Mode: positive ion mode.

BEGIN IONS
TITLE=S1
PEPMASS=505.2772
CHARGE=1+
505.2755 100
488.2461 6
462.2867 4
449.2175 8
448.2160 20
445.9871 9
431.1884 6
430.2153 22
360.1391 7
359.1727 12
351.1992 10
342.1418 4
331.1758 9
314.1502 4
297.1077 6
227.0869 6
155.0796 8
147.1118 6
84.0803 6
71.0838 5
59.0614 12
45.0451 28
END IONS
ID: By mass alone: 147.1118 C6H15N2O2+, 84.0803 C5H10N+. Eluted at 1862 s.

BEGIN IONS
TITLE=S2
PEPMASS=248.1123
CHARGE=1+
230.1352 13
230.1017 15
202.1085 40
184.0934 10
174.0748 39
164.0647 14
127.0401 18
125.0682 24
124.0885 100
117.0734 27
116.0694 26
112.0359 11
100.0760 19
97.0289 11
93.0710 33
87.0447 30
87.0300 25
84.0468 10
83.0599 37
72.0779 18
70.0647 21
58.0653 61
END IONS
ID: Best ion formula, uncertain: C10H18NO6+. A better scan would help confirm this. Eluted at 1920 s.

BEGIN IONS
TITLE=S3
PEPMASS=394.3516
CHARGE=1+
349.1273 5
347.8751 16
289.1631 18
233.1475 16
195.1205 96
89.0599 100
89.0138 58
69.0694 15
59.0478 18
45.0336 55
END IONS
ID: By mass alone: 89.0599 C4H9O2+, 69.0694 C5H9+, 45.0336 C2H5O+. Eluted at 1926 s.

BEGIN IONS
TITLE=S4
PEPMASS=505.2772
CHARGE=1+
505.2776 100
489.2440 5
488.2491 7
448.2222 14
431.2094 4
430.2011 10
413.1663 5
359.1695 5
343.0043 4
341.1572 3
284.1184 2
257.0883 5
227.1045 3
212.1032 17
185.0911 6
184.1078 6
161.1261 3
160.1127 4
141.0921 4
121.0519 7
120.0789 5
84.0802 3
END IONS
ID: Best ion formula, uncertain: C24H37N6O6+. Confidence 0.61. Eluted at 1960 s.
Peak assignments: 84.0802: C5H10N+; 121.0519: C7H7NO+•; 160.1127: C11H14N+; 184.1078: C8H14N3O2+; 185.0911: C8H13N2O3+; 212.1032: C9H14N3O3+; 227.1045: C11H11N6+; 257.0883: C9H13N4O5+; 341.1572: C13H21N6O5+ loss of C11H16O; 359.1695: C18H23N4O4+ loss of C6H14N2O2; 488.2491: C24H34N5O6+ loss of NH3; 489.2440: C23H33N6O6+ loss of CH4; 505.2776: precursor

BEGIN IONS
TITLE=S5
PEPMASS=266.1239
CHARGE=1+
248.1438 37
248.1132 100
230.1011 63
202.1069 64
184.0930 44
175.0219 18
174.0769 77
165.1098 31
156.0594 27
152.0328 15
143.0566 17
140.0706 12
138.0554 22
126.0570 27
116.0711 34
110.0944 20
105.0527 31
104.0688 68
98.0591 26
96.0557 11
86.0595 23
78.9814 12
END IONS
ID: Best ion formula, uncertain: C10H20NO7+. Confidence 0.61. Eluted at 1974 s.
Peak assignments: 86.0595: C4H8NO+ loss of C6H12O6; 98.0591: C5H8NO+ loss of C5H12O6; 116.0711: C5H10NO2+ loss of C5H10O5; 138.0554: C7H8NO2+ loss of C3H12O5; 140.0706: C7H10NO2+ loss of C3H10O5; 174.0769: C7H12NO4+ loss of C3H8O3; 202.1069: C9H16NO4+ loss of CH2O2 + H2O; 230.1011: C10H16NO5+ loss of 2 H2O; 248.1132: C10H18NO6+ loss of H2O

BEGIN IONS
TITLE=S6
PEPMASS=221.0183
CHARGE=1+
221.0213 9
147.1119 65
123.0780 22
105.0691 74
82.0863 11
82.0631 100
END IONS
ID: Unknown. Eluted at 2036 s.

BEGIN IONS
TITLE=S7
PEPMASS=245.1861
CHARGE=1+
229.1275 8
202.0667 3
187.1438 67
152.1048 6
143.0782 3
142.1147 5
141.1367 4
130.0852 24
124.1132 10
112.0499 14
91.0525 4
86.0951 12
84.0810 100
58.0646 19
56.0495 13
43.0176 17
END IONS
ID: By mass alone: 84.0810 C5H10N+, 58.0646 C3H8N+, 56.0495 C3H6N+, 43.0176 C2H3O+. Candidate ion formulas, none certain: C12H25N2O3+ (score 0.38, explains 49%). Eluted at 2086 s.

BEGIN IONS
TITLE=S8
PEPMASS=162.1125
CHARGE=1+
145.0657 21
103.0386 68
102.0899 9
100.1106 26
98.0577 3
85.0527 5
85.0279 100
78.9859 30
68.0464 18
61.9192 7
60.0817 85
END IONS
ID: [M]+ of C7H16NO3, probably Carnitine, C[N+](C)(C)CC(O)CC(=O)O. A better scan would help confirm this. Confidence 0.81. Eluted at 2088 s.
Candidates for C7H16NO3 [M]+, with the chance of each: Carnitine, C[N+](C)(C)CC(O)CC(=O)O, p=0.81; none of these, p=0.19
Peak assignments: 60.0817: C3H10N+ protonated trimethylamine; 85.0279: C4H5O2+ acylcarnitine marker; 103.0386: C4H7O3+ from *CC(O)CC(=O)O

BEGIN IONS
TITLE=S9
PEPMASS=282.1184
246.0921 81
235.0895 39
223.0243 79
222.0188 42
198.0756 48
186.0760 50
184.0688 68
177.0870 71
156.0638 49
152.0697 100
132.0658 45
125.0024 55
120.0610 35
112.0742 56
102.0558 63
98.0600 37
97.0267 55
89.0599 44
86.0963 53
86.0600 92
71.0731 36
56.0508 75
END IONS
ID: Best ion formula, uncertain: C10H20NO8+. A better scan would help confirm this. Eluted at 2109 s.

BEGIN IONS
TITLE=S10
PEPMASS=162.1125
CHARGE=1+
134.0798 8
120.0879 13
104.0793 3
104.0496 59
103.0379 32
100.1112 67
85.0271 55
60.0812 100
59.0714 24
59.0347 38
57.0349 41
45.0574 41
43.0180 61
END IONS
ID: Losses from the precursor: C3H9N to 103.0379. By mass alone: 100.1112 C6H14N+, 60.0812 C3H10N+, 43.0180 C2H3O+. Candidate ion formulas, none certain: C7H16NO3+ (score 0.47, explains 40%). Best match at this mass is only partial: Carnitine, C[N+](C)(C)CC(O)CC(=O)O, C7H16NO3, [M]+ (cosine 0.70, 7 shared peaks). Eluted at 2148 s.

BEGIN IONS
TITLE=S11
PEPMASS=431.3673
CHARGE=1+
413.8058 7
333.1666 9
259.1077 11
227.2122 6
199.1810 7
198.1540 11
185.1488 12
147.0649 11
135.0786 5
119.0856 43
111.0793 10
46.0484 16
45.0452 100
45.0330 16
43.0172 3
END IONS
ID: By mass alone: 119.0856 C9H11+, 45.0330 C2H5O+. Eluted at 2161 s.

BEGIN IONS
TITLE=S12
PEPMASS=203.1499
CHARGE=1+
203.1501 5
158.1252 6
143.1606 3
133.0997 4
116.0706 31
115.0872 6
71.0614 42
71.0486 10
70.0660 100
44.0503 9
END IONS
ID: Tentatively Symmetric dimethylarginine, CN=C(NC)NCCCC(N)C(=O)O or a related isomer (C8H18N4O2, [M+H]+). Likely class: Carboxylic acids and derivatives. A better scan would help confirm this. Confidence 0.59. Eluted at 2232 s.
Candidates for C8H18N4O2 [M+H]+, with the chance of each: Symmetric dimethylarginine, CN=C(NC)NCCCC(N)C(=O)O, p=0.40; C[N+](C)=C(N)NCCCC(N)C(=O)[O-], p=0.04; none of these, p=0.56
Peak assignments: 44.0503: C2H6N+ loss of C6H13N3O2; 70.0660: C4H8N+ loss of C4H11N3O2; 71.0486: C4H7O+ loss of C4H12N4O; 115.0872: C5H11N2O+ loss of C3H8N2O; 116.0706: C5H10NO2+ loss of C3H9N3; 203.1501: precursor

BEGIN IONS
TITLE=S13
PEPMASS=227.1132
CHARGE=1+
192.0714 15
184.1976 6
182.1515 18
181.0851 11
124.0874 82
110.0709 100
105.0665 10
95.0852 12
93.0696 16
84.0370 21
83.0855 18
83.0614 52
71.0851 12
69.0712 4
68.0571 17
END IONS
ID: C9H15N4O3+; most likely C9H14N4O3 as [M+H]+. No structure assigned. Likely class: Carboxylic acids and derivatives. Confidence 0.76. Eluted at 2283 s.
Candidates for C9H14N4O3 [M+H]+, with the chance of each: Alanylhistidine, CC(N)C(=O)NC(Cc1cnc[nH]1)C(=O)O, p=0.09; Carnosine, NCCC(=O)NC(Cc1cnc[nH]1)C(=O)O, p=0.05; 2-(acetamidomethylamino)-3-(1H-imidazol-5-yl)propanoic acid, CC(=O)NCNC(Cc1cnc[nH]1)C(=O)O, p=0.04; 2-(ethylcarbamoylamino)-3-(1H-imidazol-5-yl)propanoic acid, CCNC(=O)NC(Cc1cnc[nH]1)C(=O)O, p=0.04; none of these, p=0.78
Peak assignments: 71.0851: C5H11+ loss of C4H4N4O3; 83.0855: C6H11+ loss of C3H4N4O3; 93.0696: C7H9+ loss of C2H6N4O3; 95.0852: C7H11+ loss of C2H4N4O3; 105.0665: C3H9N2O2+ loss of C6H6N2O; 110.0709: C5H8N3+ loss of C4H7NO3; 124.0874: C6H10N3+ loss of C3H5NO3; 181.0851: C8H11N3O2+•

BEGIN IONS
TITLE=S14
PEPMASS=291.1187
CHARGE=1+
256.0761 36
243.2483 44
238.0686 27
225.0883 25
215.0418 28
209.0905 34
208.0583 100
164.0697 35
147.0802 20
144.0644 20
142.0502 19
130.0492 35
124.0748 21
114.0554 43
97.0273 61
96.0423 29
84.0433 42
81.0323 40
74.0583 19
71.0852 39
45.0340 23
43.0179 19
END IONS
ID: Best ion formula, uncertain: C11H19N2O7+. Another ion of the same compound would help confirm this. Confidence 0.78. Eluted at 2325 s.
Peak assignments: 43.0179: C2H3O+; 45.0340: C2H5O+; 71.0852: C5H11+; 84.0433: C4H6NO+; 97.0273: C5H5O2+ loss of C6H14N2O5; 114.0554: C5H8NO2+ loss of C6H11NO5; 124.0748: C7H10NO+ loss of C4H9NO6; 130.0492: C5H8NO3+ loss of C6H11NO4; 142.0502: C6H8NO3+ loss of C5H11NO4; 144.0644: C6H10NO3+ loss of C5H9NO4; 147.0802: C10H11O+ loss of CH8N2O6; 164.0697: C9H10NO2+ loss of C2H9NO5; 215.0418: C8H9NO6+•

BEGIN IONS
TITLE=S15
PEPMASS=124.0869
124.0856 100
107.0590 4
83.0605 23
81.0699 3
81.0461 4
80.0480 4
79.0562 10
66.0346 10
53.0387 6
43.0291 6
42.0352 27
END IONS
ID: The ion is C6H10N3+. A better scan would help confirm this. Eluted at 2337 s.

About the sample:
Organism or sample type: Homo sapiens
Mass spectrometer: 6545 Q-TOF LC/MS
Dose: 15 uL injection
Project: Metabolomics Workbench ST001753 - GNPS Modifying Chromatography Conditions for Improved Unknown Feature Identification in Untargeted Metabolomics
